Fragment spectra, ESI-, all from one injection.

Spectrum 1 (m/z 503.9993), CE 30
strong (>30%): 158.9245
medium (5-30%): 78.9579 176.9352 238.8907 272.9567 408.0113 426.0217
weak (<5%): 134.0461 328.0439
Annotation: Likely inorganic or metal-containing ion. This scan alone may not settle the call. Estimated probability 0.78. RT 685 s.

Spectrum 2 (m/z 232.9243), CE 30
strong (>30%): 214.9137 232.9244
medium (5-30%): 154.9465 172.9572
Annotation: Likely inorganic or metal-containing ion. Estimated probability 0.80. RT 684 s.

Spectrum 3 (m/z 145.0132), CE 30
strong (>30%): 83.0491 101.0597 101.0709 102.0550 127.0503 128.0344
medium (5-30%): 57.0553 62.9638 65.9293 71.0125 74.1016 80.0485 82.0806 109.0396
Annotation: Best ion formula, uncertain: C5H5O5-. This scan alone may not settle the call. Much of the strong signal is not assigned to this ion. The spectrum may be mixed. RT 681 s.

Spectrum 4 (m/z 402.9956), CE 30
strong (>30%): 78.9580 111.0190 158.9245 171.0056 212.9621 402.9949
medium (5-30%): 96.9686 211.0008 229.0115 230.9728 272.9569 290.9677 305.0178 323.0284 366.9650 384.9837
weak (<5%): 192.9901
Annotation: The ion is C9H13N2O12P2-. Likely class: Pyrimidine nucleotides. Estimated probability 1.00. The spectrum may be mixed. RT 680 s.
Assigned peaks: m/z 402.9949 C9H13N2O12P2- precursor | m/z 384.9837 C9H11N2O11P2- (loss of H2O) | m/z 272.9569 C8H5NO6P2-• | m/z 229.0115 C5H10O8P- | m/z 211.0008 C5H8O7P- | m/z 192.9901 C5H6O6P- | m/z 171.0056 C3H8O6P- | m/z 111.0190 C4H3N2O2- | m/z 96.9686 H2O4P- | m/z 78.9580 O3P-

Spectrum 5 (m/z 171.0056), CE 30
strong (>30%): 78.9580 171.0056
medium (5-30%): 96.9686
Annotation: [M-H]- of C3H9O6P, probably Glycerol 3-phosphate, O=P(O)(O)OCC(O)CO. Estimated probability 0.74. RT 684 s.
Assigned peaks: m/z 171.0056 C3H8O6P- precursor | m/z 96.9686 H2O4P- dihydrogen phosphate | m/z 78.9580 O3P- metaphosphate
Possible structures for C3H9O6P [M-H]- (probability): Glycerol 3-phosphate, O=P(O)(O)OCC(O)CO: 0.74 | Glycerol 2-phosphate, O=P(O)(O)OC(CO)CO: 0.06 | none of these: 0.20

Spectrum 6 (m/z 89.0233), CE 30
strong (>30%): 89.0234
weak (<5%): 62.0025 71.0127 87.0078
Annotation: C3H5O3-; most likely C3H6O3 as [M-H]-. No structure assigned. RT 687 s.

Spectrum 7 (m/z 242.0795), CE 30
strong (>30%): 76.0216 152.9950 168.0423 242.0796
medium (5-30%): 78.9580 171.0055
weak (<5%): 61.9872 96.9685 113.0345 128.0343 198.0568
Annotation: Best ion formula, uncertain: C7H17NO6P-. Estimated probability 0.58. RT 685 s.
Assigned peaks: m/z 242.0796 C7H17NO6P- precursor | m/z 171.0055 C3H8O6P- (loss of C4H9N) | m/z 168.0423 C4H11NO4P- (loss of C3H6O2) | m/z 152.9950 C3H6O5P- (loss of C4H11NO) | m/z 128.0343 C5H6NO3- | m/z 96.9685 H2O4P- | m/z 78.9580 O3P-

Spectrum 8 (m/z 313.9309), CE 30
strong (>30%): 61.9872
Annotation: Likely inorganic or metal-containing ion. This scan alone may not settle the call. Estimated probability 0.78. RT 687 s.

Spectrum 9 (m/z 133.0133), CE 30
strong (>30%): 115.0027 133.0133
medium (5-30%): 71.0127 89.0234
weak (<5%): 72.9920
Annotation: [M-H]- of C4H6O5; probably Malic acid, O=C(O)CC(O)C(=O)O or a near isomer. Estimated probability 0.82. RT 686 s.
Assigned peaks: m/z 133.0133 C4H5O5- precursor | m/z 115.0027 C4H3O4- (loss of H2O) | m/z 89.0234 C3H5O3- (loss of CO2) | m/z 72.9920 C2HO3- (loss of C2H4O2) | m/z 71.0127 C3H3O2- (loss of CH2O3)
Possible structures for C4H6O5 [M-H]- (probability): Malic acid, O=C(O)CC(O)C(=O)O: 0.36 | 2,3-dihydroxy-4-oxobutanoic acid, O=CC(O)C(O)C(=O)O: 0.09 | 2,4,4-trihydroxybut-3-enoic acid, O=C(O)C(O)C=C(O)O: 0.08 | 3,4,4-trihydroxybut-2-enoic acid, O=C(O)C=C(O)C(O)O: 0.04 | none of these: 0.43

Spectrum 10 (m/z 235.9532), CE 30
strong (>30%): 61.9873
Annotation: Likely inorganic or metal-containing ion. This scan alone may not settle the call. Estimated probability 0.78. RT 682 s.

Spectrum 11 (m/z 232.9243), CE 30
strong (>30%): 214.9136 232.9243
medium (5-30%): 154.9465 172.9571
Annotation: Likely inorganic or metal-containing ion. Estimated probability 0.80. RT 688 s.

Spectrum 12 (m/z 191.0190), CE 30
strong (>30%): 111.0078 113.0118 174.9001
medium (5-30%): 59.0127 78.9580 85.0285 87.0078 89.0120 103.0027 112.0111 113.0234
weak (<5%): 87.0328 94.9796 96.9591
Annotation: C6H7O7-; most likely C6H8O7 as [M-H]-. No structure assigned. Much of the strong signal is not assigned to this ion. RT 682 s.

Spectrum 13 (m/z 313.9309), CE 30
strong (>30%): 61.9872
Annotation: Likely inorganic or metal-containing ion. Estimated probability 0.80. RT 683 s.

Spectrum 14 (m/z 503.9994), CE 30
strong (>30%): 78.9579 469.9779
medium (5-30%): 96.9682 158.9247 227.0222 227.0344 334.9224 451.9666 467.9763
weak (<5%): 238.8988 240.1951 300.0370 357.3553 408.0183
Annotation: Likely inorganic or metal-containing ion. This scan alone may not settle the call. Estimated probability 0.78. RT 680 s.

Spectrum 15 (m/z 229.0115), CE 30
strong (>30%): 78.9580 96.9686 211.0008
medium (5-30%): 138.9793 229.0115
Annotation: Tentatively Ribose-5-phosphate, O=CC(O)C(O)C(O)COP(=O)(O)O (C5H11O8P, [M-H]-). Estimated probability 0.57. RT 682 s.
Assigned peaks: m/z 229.0115 C5H10O8P- precursor | m/z 211.0008 C5H8O7P- (loss of H2O) | m/z 138.9793 C2H4O5P- (loss of C3H6O3) | m/z 96.9686 H2O4P- | m/z 78.9580 O3P-
Possible structures for C5H11O8P [M-H]- (probability): Ribose-5-phosphate, O=CC(O)C(O)C(O)COP(=O)(O)O: 0.57 | Ribose 5-phosphate, O=P(O)(O)OCC1OC(O)C(O)C1O: 0.08 | none of these: 0.35

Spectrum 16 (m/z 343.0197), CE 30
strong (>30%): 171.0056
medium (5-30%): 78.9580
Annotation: Best ion formula, uncertain: C6H17O12P2-. Estimated probability 0.86. RT 680 s.
Assigned peaks: m/z 171.0056 C3H8O6P- | m/z 78.9580 O3P-

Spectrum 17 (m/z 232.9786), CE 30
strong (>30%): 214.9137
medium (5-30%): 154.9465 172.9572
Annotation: Likely inorganic or metal-containing ion. Estimated probability 0.80. The spectrum may be mixed. RT 686 s.

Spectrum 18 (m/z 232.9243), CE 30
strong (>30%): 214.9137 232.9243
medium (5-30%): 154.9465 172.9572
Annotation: Likely inorganic or metal-containing ion. Estimated probability 0.80. RT 681 s.

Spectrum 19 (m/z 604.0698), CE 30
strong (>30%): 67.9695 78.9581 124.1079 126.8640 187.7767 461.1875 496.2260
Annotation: [M-H]- of C16H25N5O16P2; a weak lead is Guanosine diphosphate mannose, Nc1nc2c(ncn2C2OC(COP(=O)(O)OP(=O)(O)OC3OC(CO)C(O)C(O)C3O)C(O)C2O)c(=O)[nH]1 or something close to it. Much of the strong signal is not assigned to this ion. RT 683 s.

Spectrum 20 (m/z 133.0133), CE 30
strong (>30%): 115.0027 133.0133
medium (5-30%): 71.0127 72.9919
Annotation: [M-H]- of C4H6O5; probably Malic acid, O=C(O)CC(O)C(=O)O or a near isomer. Estimated probability 0.82. RT 683 s.
Assigned peaks: m/z 133.0133 C4H5O5- precursor | m/z 115.0027 C4H3O4- (loss of H2O) | m/z 72.9919 C2HO3- (loss of C2H4O2) | m/z 71.0127 C3H3O2- (loss of CH2O3)
Possible structures for C4H6O5 [M-H]- (probability): Malic acid, O=C(O)CC(O)C(=O)O: 0.36 | 2,3-dihydroxy-4-oxobutanoic acid, O=CC(O)C(O)C(=O)O: 0.09 | 2,4,4-trihydroxybut-3-enoic acid, O=C(O)C(O)C=C(O)O: 0.08 | 3,4,4-trihydroxybut-2-enoic acid, O=C(O)C=C(O)C(O)O: 0.04 | none of these: 0.43

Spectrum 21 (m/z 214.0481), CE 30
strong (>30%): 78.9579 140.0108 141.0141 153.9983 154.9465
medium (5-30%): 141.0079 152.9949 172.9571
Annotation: Best ion formula, uncertain: C5H13NO6P-. Estimated probability 0.89. RT 682 s.
Assigned peaks: m/z 152.9949 C3H6O5P- (loss of C2H7NO) | m/z 140.0108 C2H7NO4P- (loss of C3H6O2) | m/z 78.9579 O3P-

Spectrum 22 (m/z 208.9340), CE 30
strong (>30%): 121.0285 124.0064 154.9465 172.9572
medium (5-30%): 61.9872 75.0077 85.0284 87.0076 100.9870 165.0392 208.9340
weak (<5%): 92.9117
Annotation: Likely metal adduct ion. Estimated probability 0.69. RT 684 s.

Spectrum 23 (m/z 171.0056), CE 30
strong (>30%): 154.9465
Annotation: Likely inorganic or metal-containing ion. Estimated probability 0.80. RT 687 s.

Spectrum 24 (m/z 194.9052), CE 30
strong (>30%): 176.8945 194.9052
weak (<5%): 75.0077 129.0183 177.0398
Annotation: Likely inorganic or metal-containing ion. This scan alone may not settle the call. Estimated probability 0.78. RT 687 s.

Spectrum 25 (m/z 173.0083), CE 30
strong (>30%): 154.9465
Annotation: The ion is C6H5O6-. This ion alone may not settle the call. Much of the strong signal is not assigned to this ion. The spectrum may be mixed. RT 682 s.

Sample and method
Source: Mus musculus
Acquired on: Thermo Q Exactive HF-X Orbitrap
Study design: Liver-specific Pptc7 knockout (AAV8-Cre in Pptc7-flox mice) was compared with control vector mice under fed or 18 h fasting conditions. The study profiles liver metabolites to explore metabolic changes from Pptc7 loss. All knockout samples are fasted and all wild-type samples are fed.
Treatment: fasting 18 h
Genotype: hepatic Pptc7 knockout
Extract: acetonitrile/methanol/water 4/4/2
Method: HILIC negative mode
Material: Liver
Project: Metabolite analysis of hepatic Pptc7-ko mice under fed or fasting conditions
